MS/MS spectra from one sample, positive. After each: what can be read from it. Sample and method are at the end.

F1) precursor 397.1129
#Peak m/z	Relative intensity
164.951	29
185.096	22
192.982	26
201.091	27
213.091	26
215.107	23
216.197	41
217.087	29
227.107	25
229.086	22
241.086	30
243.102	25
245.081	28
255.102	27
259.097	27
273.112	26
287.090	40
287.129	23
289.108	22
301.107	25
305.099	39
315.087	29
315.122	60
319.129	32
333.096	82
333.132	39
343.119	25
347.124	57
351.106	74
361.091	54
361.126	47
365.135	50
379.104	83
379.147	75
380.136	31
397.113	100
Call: Ion formula probably C18H21O10+. The call may need more than this one scan. Elutes at 506 s.

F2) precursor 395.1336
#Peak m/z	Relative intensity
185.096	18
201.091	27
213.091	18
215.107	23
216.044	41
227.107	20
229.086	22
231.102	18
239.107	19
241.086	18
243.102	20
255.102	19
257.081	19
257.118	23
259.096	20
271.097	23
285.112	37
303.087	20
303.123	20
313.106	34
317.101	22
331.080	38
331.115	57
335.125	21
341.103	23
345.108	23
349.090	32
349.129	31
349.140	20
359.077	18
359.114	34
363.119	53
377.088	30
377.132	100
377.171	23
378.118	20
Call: Ion C19H23O9+, likely [M+H]+ of C19H22O9; structure open. Elutes at 506 s.

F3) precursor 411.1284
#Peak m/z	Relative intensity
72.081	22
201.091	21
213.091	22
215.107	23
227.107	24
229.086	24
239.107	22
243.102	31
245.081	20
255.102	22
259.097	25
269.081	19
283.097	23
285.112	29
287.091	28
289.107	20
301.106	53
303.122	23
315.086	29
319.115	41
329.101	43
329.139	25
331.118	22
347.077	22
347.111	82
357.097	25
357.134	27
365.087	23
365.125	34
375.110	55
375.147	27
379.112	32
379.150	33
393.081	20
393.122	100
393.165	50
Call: Ion C19H23O10+, likely [M+H]+ of C19H22O10; structure open. Elutes at 506 s.

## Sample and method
Source given for the study: environmental samples
Study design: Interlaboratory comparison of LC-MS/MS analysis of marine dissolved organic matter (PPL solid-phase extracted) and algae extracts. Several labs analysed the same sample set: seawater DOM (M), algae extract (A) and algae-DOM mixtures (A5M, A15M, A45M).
Material: algae extract 15% in marine DOM
Method: laboratory 24
Extract: PPL solid-phase extraction
Dataset: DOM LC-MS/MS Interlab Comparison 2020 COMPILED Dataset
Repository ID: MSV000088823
